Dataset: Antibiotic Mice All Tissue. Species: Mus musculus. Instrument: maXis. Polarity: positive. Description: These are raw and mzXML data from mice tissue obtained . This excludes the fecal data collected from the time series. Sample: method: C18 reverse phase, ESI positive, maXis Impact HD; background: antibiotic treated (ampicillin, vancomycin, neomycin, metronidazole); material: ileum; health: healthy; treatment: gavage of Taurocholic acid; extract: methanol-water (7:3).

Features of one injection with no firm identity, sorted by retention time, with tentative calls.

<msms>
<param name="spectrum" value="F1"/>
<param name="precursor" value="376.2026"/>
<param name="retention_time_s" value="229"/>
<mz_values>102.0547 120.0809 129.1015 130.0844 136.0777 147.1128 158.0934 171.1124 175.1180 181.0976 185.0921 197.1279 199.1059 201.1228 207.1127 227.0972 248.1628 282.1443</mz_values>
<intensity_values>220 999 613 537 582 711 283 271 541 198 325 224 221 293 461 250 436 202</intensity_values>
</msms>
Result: By mass alone: 120.0809 C8H10N+, 102.0547 C4H8NO2+. Commonly read as 120.0809 (phenylalanine immonium), though other structures fit. No formula scored well. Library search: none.

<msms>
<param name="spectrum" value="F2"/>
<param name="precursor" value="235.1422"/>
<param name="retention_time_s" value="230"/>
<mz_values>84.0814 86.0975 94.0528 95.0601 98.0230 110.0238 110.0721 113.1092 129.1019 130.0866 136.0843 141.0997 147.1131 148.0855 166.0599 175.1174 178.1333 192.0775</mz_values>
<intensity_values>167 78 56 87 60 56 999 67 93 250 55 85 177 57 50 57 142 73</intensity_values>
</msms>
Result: By mass alone: 130.0866 C6H12NO2+, 98.0230 C4H4NO2+, 95.0601 C5H7N2+, 84.0814 C5H10N+. Commonly read as 84.0814 (lysine or pipecolate immonium), though other structures fit. Tentative formulas, best first: C13H19N2O2+ (60% of fragment height). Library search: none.

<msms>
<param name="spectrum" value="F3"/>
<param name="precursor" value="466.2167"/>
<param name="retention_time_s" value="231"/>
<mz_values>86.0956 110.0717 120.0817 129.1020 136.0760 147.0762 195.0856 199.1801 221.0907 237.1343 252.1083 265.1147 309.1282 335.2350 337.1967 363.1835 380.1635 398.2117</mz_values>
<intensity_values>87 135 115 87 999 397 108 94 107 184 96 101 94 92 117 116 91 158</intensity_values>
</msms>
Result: By mass alone: 136.0760 C8H10NO+, 86.0956 C5H12N+. Commonly read as 136.0760 (tyrosine immonium), though other structures fit. No formula scored well. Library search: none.

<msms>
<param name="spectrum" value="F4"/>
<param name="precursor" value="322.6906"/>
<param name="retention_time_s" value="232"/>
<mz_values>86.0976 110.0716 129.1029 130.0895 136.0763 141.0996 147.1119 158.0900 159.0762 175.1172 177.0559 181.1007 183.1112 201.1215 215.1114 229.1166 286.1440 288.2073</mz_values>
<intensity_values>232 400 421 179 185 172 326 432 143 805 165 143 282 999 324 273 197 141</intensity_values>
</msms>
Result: No formula scored well. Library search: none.

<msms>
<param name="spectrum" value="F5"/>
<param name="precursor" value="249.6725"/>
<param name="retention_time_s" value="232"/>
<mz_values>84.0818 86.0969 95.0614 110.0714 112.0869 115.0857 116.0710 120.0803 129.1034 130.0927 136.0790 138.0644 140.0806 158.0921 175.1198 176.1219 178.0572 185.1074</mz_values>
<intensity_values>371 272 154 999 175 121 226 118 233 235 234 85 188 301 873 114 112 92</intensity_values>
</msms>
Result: No formula scored well. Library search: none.

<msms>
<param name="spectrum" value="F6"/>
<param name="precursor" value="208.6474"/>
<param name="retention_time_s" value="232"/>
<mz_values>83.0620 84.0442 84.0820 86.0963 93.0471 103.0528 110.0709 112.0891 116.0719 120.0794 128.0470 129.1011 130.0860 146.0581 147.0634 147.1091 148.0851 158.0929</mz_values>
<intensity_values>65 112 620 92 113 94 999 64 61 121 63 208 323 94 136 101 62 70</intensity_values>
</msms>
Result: No formula scored well. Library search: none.

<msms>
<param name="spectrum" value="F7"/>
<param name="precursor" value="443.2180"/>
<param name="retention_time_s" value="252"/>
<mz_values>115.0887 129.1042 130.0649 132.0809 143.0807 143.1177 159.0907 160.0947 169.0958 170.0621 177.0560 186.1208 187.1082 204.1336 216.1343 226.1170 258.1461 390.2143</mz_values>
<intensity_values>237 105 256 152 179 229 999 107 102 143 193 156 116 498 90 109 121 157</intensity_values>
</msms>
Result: Best ion formula, uncertain: C24H31N2O6+. Class: Cinnamic acids and derivatives. A better scan would help confirm this.
Peaks: 130.0649 C9H8N+; 132.0809 C9H10N+; 143.0807 C6H11N2O2+; 143.1177 C7H15N2O+; 159.0907 C10H11N2+; 169.0958 C8H13N2O2+; 177.0560 C13H7N+•; 187.1082 C8H15N2O3+; 390.2143 C21H30N2O5+•

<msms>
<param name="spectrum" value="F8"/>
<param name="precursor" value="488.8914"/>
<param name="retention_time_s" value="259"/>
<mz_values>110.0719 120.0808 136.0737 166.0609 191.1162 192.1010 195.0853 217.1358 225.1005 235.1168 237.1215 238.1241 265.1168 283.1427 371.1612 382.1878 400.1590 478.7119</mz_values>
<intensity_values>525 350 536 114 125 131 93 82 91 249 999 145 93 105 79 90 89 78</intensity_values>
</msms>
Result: By mass alone: 120.0808 C8H10N+. Commonly read as 120.0808 (phenylalanine immonium), though other structures fit. No formula scored well. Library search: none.

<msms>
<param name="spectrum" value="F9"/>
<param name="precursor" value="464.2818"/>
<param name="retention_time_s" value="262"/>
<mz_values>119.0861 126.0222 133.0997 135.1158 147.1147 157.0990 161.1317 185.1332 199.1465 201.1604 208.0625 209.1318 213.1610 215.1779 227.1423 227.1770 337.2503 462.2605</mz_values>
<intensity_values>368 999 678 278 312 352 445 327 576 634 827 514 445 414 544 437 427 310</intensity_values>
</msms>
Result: Best ion formula, uncertain: C26H42NO4S+. Class: Steroids and steroid derivatives.
Peaks: 119.0861 C9H11+; 126.0222 C2H8NO3S+; 135.1158 C10H15+; 161.1317 C12H17+; 185.1332 C14H17+; 199.1465 C15H19+; 208.0625 C7H14NO4S+; 209.1318 C16H17+; 215.1779 C16H23+; 227.1423 C16H19O+; 337.2503 C24H33O+ (loss of C2H9NO3S)

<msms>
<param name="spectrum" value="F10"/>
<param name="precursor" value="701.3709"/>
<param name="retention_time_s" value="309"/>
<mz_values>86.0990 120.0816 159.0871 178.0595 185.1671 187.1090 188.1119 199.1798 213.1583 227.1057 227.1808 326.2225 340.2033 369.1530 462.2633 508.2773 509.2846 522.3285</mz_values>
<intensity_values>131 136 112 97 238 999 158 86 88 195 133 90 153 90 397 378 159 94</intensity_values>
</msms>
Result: By mass alone: 120.0816 C8H10N+. Tentative formulas, best first: C41H48F3N4O3+ (90% of fragment height). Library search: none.

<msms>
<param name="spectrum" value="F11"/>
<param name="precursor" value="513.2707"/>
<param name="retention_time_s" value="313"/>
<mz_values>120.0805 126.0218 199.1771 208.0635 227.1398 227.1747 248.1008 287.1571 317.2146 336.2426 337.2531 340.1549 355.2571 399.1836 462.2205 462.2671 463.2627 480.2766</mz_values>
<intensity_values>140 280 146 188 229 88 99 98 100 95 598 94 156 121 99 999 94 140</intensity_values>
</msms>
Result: By mass alone: 120.0805 C8H10N+. No formula scored well. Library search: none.

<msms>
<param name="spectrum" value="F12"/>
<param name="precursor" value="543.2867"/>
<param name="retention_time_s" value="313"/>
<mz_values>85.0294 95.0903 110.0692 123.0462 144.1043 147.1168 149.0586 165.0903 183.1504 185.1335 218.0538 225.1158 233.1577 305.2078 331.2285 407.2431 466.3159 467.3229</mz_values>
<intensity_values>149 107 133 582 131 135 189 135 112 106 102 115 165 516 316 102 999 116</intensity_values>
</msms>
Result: By mass alone: 147.1168 C11H15+, 85.0294 C4H5O2+. No formula scored well. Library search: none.

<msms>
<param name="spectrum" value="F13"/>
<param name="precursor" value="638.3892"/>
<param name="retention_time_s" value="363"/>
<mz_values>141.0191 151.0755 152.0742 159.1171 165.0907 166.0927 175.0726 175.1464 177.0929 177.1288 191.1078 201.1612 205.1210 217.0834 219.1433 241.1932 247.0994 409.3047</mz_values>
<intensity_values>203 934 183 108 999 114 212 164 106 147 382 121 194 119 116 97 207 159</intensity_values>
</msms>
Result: Best ion formula, uncertain: C34H56NO10+. Another ion of the same compound would help confirm this.
Peaks: 141.0191 C6H5O4+; 151.0755 C9H11O2+; 159.1171 C12H15+; 165.0907 C10H13O2+; 205.1210 C13H17O2+; 241.1932 C18H25+; 247.0994 C17H13NO+•

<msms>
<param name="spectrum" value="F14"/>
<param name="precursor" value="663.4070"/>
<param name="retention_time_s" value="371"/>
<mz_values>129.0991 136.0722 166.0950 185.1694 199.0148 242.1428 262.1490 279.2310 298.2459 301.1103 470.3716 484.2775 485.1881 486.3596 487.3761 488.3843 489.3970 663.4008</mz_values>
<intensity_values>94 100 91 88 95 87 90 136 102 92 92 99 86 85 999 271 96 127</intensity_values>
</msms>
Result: Best ion formula, uncertain: C35H60NaO10+.
Peaks: 279.2310 C18H31O2+; 301.1103 C10H21O10+

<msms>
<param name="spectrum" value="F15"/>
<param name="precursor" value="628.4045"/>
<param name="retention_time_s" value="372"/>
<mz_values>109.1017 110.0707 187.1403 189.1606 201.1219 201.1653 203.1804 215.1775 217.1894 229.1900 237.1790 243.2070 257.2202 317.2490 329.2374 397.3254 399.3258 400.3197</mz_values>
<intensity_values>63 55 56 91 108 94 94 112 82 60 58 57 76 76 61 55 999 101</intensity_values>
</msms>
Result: C33H58NO10+; most likely C33H54O10 as [M+NH4]+. No structure assigned.
Peaks: 109.1017 C8H13+; 203.1804 C15H23+; 215.1775 C16H23+; 317.2490 C21H33O2+; 399.3258 C27H43O2+; 400.3197 C26H42NO2+
